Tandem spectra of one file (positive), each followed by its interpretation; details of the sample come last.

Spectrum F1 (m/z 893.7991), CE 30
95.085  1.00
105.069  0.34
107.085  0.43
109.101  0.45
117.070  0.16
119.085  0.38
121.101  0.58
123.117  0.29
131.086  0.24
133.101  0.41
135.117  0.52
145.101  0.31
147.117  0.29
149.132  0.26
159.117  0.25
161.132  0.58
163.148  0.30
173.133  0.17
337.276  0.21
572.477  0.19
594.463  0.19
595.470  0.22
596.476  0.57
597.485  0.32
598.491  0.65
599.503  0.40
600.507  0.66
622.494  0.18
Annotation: Tentative composition C55H106NO7+. What was isolated is the M+1 isotope of that ion. Confidence 0.77. The spectrum may be mixed. Retention time: 20.0 min.

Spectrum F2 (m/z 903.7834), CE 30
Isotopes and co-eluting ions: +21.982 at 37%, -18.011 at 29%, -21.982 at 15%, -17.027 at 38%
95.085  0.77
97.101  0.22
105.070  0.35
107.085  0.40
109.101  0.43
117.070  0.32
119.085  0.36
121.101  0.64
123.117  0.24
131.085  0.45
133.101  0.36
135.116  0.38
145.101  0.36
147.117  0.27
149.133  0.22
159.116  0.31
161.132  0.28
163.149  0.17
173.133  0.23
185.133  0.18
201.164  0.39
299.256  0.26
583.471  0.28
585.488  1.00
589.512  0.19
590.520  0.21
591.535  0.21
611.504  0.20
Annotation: Tentative composition C56H104NO7+. Retention time: 20.0 min.

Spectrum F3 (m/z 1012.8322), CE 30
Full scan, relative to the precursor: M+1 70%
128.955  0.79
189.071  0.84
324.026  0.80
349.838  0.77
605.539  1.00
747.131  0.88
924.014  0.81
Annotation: Ion formula C59H115NO9P+; adduct and structure open. This scan alone may not settle the call. Some main peaks are unassigned, so the spectrum may be mixed. Retention time: 20.0 min.

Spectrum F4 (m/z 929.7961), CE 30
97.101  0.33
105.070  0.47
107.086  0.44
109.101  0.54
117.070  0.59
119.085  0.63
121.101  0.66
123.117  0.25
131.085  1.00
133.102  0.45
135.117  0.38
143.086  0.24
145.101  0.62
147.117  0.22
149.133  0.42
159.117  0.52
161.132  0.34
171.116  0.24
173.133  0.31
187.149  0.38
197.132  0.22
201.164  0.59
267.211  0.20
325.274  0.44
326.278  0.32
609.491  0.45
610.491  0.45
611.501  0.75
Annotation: Small ions: 171.116 C13H15+, 161.132 C12H17+, 159.117 C12H15+, 149.133 C11H17+, 145.101 C11H13+, 143.086 C11H11+, 131.085 C10H11+, 123.117 C9H15+, 121.101 C9H13+, 119.085 C9H11+, 117.070 C9H9+, 109.101 C8H13+, 107.086 C8H11+, 105.070 C8H9+, 97.101 C7H13+. Formula: undetermined. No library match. The spectrum may be mixed. Retention time: 20.1 min.

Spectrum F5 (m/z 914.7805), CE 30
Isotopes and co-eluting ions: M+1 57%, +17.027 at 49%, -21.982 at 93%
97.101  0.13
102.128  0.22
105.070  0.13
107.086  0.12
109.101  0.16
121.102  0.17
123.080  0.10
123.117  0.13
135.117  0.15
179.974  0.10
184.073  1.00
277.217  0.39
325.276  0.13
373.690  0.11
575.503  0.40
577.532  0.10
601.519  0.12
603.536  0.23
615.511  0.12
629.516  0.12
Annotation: Small ions: 123.117 C9H15+, 123.080 C8H11O+, 105.070 C8H9+, 102.128 C6H16N+, 97.101 C7H13+. Formula: undetermined. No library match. Retention time: 20.0 min.

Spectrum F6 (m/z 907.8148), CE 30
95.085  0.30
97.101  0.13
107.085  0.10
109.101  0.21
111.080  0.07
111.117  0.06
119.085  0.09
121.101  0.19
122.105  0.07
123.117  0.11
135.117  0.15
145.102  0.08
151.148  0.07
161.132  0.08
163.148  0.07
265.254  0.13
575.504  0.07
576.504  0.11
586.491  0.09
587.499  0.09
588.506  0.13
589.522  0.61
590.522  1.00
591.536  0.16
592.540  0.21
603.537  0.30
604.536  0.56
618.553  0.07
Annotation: Ion formula C56H108NO7+; adduct and structure open. What was isolated is the M+1 isotope of that ion. The spectrum may be mixed. Retention time: 20.0 min.

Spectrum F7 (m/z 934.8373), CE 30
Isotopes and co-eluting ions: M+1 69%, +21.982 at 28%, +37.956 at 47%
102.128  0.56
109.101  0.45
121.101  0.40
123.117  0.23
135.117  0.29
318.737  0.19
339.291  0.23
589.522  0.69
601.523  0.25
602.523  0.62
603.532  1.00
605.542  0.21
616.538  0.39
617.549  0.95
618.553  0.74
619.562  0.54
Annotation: Small ions: 135.117 C10H15+, 123.117 C9H15+, 121.101 C9H13+, 109.101 C8H13+, 102.128 C6H16N+. Formula: undetermined. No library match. Retention time: 20.1 min.

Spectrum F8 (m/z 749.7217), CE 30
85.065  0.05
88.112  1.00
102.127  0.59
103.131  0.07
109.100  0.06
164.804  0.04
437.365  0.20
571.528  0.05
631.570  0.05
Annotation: Small ions: 102.127 C6H16N+, 88.112 C5H14N+. Formula: undetermined. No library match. The spectrum may be mixed. Retention time: 20.1 min.

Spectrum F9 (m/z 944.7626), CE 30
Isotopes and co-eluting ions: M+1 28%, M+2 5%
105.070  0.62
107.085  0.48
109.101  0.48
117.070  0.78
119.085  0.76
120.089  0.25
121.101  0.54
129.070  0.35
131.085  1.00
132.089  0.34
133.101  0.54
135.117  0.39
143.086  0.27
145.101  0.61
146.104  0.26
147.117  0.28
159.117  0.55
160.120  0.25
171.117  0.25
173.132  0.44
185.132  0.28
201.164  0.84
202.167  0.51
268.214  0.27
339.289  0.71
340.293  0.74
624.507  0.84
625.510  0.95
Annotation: Tentative composition C61H100NO6+. Retention time: 20.1 min.

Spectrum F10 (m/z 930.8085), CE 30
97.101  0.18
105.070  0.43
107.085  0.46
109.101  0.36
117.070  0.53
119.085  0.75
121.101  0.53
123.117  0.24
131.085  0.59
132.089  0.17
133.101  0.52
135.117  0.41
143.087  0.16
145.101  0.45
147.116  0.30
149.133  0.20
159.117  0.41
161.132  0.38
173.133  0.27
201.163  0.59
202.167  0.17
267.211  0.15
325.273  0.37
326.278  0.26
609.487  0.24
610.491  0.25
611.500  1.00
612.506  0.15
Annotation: Small ions: 161.132 C12H17+, 159.117 C12H15+, 147.116 C11H15+, 145.101 C11H13+, 135.117 C10H15+, 133.101 C10H13+, 131.085 C10H11+, 123.117 C9H15+, 121.101 C9H13+, 119.085 C9H11+, 117.070 C9H9+, 109.101 C8H13+, 107.085 C8H11+, 105.070 C8H9+, 97.101 C7H13+. Formula: undetermined. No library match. The spectrum may be mixed. Retention time: 20.0 min.

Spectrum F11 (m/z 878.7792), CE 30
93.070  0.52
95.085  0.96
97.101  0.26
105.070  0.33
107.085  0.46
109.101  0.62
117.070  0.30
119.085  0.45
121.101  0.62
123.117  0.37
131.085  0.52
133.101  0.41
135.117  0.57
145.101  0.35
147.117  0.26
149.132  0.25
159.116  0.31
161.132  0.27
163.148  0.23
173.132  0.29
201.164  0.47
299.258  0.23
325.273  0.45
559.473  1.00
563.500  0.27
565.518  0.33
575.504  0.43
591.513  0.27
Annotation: Ion formula C54H104NO7+; adduct and structure open. This scan alone may not settle the call. Confidence 0.95. The spectrum may be mixed. Retention time: 20.1 min.
Peak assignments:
- m/z 93.070 C7H9+
- m/z 95.085 C7H11+
- m/z 97.101 C7H13+
- m/z 105.070 C8H9+
- m/z 107.085 C8H11+
- m/z 109.101 C8H13+
- m/z 117.070 C9H9+
- m/z 119.085 C9H11+
- m/z 121.101 C9H13+
- m/z 123.117 C9H15+
- m/z 131.085 C10H11+
- m/z 133.101 C10H13+
- m/z 135.117 C10H15+
- m/z 145.101 C11H13+
- m/z 147.117 C11H15+
- m/z 149.132 C11H17+
- m/z 159.116 C12H15+
- m/z 161.132 C12H17+
- m/z 163.148 C12H19+
- m/z 173.132 C13H17+
- m/z 201.164 C15H21+
- m/z 299.258 C18H35O3+
- m/z 325.273 C20H37O3+
- m/z 565.518 C36H69O4+
- m/z 575.504 C37H67O4+

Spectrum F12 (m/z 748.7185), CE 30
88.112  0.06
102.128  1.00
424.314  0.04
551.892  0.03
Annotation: Small ions: 102.128 C6H16N+, 88.112 C5H14N+. Ranked ion formulas (unconfirmed): C48H94NO4+, score 0.61. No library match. The spectrum may be mixed. Retention time: 20.1 min.

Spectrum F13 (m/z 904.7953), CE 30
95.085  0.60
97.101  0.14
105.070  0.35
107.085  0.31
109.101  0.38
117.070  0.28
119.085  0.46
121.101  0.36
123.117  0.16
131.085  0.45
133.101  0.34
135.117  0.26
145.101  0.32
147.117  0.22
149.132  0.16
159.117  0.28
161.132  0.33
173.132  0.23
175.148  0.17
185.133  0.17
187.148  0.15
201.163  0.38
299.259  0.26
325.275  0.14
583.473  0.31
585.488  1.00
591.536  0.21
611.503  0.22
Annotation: Ion formula C56H106NO7+; adduct and structure open. Class: Glycerolipids. This scan alone may not settle the call. Confidence 0.94. The spectrum may be mixed. Retention time: 20.0 min.
Peak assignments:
- m/z 95.085 C7H11+
- m/z 97.101 C7H13+
- m/z 105.070 C8H9+
- m/z 107.085 C8H11+
- m/z 109.101 C8H13+
- m/z 117.070 C9H9+
- m/z 119.085 C9H11+
- m/z 121.101 C9H13+
- m/z 123.117 C9H15+
- m/z 131.085 C10H11+
- m/z 133.101 C10H13+
- m/z 135.117 C10H15+
- m/z 145.101 C11H13+
- m/z 147.117 C11H15+
- m/z 149.132 C11H17+
- m/z 159.117 C12H15+
- m/z 161.132 C12H17+
- m/z 173.132 C13H17+
- m/z 175.148 C13H19+
- m/z 185.133 C14H17+
- m/z 187.148 C14H19+
- m/z 201.163 C15H21+

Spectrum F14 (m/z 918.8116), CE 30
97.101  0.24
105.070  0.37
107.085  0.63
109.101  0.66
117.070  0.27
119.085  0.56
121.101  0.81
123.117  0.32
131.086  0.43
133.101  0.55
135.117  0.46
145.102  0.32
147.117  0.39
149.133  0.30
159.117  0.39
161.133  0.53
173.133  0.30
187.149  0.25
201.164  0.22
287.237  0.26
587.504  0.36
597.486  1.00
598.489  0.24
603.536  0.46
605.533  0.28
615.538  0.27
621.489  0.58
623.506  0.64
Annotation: Tentative composition C57H108NO7+. Confidence 0.54. The spectrum may be mixed. Retention time: 20.1 min.
Peak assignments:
- m/z 97.101 C7H13+
- m/z 105.070 C8H9+
- m/z 107.085 C8H11+
- m/z 109.101 C8H13+
- m/z 117.070 C9H9+
- m/z 119.085 C9H11+
- m/z 121.101 C9H13+
- m/z 123.117 C9H15+
- m/z 131.086 C10H11+
- m/z 133.101 C10H13+
- m/z 135.117 C10H15+
- m/z 145.102 C11H13+
- m/z 147.117 C11H15+
- m/z 149.133 C11H17+
- m/z 159.117 C12H15+
- m/z 161.133 C12H17+
- m/z 173.133 C13H17+
- m/z 187.149 C14H19+
- m/z 201.164 C15H21+
- m/z 287.237 C20H31O+
- m/z 587.504 C38H67O4+
- m/z 605.533 C35H73O7+

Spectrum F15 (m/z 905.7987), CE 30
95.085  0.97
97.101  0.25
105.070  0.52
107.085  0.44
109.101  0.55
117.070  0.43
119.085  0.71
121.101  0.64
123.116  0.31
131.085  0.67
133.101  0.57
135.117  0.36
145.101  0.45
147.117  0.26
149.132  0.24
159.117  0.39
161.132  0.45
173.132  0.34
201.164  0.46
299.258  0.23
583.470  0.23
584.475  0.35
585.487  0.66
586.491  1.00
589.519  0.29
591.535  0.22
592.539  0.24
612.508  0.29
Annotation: Small ions: 173.132 C13H17+, 161.132 C12H17+, 159.117 C12H15+, 149.132 C11H17+, 147.117 C11H15+, 145.101 C11H13+, 135.117 C10H15+, 133.101 C10H13+, 131.085 C10H11+, 123.116 C9H15+, 121.101 C9H13+, 119.085 C9H11+, 117.070 C9H9+, 109.101 C8H13+, 107.085 C8H11+, 105.070 C8H9+, 97.101 C7H13+, 95.085 C7H11+. Formula: undetermined. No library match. The spectrum may be mixed. Retention time: 20.0 min.

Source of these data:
Source: Caenorhabditis elegans
Mass spectrometer: Thermo Orbitrap ID-X Tribrid
This injection: genotype: wild type; time: day 1 adult; method: positive mode lipidomics, C18; material: whole worms (day 1 adults); medium: NGM plates with OP50, 51 mM NaCl; sample source: C.Elegans tissue
Dataset: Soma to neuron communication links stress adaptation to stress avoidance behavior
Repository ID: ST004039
